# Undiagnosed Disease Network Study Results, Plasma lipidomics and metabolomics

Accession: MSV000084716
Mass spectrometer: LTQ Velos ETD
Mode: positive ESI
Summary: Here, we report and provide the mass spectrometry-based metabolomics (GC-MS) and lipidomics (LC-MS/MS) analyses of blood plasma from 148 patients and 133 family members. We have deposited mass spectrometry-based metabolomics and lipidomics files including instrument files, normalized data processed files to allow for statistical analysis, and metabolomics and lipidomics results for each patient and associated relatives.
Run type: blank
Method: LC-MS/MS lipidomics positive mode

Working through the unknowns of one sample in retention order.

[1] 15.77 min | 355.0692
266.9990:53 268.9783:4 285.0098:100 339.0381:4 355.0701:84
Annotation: Likely siloxane background ion.

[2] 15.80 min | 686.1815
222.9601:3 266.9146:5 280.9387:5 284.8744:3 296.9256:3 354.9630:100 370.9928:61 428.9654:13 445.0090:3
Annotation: Likely siloxane background ion. This scan alone may not settle the call.

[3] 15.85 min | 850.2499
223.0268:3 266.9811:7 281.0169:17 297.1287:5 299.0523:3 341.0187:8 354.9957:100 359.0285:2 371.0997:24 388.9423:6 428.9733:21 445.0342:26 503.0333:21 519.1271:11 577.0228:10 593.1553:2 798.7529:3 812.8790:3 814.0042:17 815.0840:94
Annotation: Likely siloxane background ion. This scan alone may not settle the call.

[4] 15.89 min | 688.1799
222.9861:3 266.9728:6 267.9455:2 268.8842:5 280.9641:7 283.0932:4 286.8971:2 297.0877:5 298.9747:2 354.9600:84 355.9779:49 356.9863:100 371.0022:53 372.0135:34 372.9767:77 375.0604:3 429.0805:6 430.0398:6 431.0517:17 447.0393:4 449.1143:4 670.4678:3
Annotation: Likely siloxane background ion. This scan alone may not settle the call.

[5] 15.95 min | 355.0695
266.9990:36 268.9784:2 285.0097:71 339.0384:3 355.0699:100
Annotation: Likely siloxane background ion.

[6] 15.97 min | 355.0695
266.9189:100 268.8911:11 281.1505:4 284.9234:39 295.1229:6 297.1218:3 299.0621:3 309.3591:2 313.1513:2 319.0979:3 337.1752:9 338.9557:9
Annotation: Likely inorganic or metal-containing ion.

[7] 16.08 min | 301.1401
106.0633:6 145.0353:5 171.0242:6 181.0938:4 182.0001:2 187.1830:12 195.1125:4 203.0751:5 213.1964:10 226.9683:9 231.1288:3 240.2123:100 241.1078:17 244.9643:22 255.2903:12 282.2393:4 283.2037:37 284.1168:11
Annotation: The ion is C16H22NaO4+. This ion alone may not settle the call.

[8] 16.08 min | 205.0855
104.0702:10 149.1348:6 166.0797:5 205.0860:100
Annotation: Ion formula probably C12H13O3+. This scan alone may not settle the call.

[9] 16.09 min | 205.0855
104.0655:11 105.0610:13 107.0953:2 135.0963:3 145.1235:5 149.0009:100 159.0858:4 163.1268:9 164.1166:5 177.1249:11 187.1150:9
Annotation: Ion formula probably C12H13O3+. This scan alone may not settle the call. Some main peaks are unassigned, so the spectrum may be mixed.

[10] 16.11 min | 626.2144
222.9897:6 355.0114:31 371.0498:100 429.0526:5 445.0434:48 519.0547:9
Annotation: Likely siloxane background ion. This scan alone may not settle the call.

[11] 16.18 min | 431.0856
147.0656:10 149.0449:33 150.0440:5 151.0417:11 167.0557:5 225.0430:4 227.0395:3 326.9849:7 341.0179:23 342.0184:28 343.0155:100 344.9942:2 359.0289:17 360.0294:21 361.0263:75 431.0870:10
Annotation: Ranked ion formulas (unconfirmed): C15H19N4O9S+ (score 0.33, explains 88%).

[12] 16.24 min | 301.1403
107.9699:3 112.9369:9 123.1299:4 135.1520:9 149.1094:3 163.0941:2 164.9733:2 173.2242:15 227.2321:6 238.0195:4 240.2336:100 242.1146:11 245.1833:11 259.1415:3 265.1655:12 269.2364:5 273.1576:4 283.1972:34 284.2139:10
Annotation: The ion is C16H22NaO4+. This ion alone may not settle the call. Some main peaks are unassigned, so the spectrum may be mixed.

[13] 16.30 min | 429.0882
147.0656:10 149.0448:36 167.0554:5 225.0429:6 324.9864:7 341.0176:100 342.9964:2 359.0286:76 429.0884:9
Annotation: Likely siloxane background ion.

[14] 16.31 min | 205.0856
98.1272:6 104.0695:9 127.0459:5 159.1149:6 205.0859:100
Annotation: Ion formula probably C12H13O3+. This scan alone may not settle the call.

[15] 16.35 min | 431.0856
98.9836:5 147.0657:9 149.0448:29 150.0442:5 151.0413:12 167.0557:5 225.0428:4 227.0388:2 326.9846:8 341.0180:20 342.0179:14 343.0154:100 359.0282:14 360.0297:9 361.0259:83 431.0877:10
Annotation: Likely metal adduct ion.

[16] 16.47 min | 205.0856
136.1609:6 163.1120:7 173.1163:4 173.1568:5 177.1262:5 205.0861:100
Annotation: Ion formula probably C12H13O3+. This scan alone may not settle the call.

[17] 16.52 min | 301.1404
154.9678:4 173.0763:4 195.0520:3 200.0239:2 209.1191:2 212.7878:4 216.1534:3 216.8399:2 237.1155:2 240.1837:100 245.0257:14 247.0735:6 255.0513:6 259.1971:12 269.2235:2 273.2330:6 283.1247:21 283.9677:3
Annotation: Ion formula probably C16H22NaO4+. This scan alone may not settle the call. Some main peaks are unassigned, so the spectrum may be mixed.

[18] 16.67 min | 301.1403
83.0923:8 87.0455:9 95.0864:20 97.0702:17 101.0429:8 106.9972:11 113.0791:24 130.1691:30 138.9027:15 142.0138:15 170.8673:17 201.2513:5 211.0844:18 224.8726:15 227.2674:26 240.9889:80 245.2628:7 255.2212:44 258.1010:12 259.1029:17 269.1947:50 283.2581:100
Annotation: Ion formula probably C16H22NaO4+. This scan alone may not settle the call.

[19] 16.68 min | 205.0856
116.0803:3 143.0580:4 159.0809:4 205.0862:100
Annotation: Ion formula probably C12H13O3+.

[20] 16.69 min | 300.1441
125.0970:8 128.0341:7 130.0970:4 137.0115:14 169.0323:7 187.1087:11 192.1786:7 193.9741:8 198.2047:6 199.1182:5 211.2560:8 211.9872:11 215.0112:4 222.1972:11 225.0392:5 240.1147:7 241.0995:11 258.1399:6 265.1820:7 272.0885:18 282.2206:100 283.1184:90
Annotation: Mass differences fit NH3 to 283.1184. Fragments with one fitting formula: 128.0341 C5H6NO3+, 125.0970 C8H13O+.

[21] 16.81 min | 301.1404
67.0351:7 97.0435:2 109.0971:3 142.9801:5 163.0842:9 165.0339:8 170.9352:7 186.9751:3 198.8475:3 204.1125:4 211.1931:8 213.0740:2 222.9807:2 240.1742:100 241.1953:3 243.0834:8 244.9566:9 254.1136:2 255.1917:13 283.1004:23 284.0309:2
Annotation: The ion is C16H22NaO4+. This ion alone may not settle the call.

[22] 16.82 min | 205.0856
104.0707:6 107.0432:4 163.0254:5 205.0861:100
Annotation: Ion formula probably C12H13O3+. This scan alone may not settle the call.
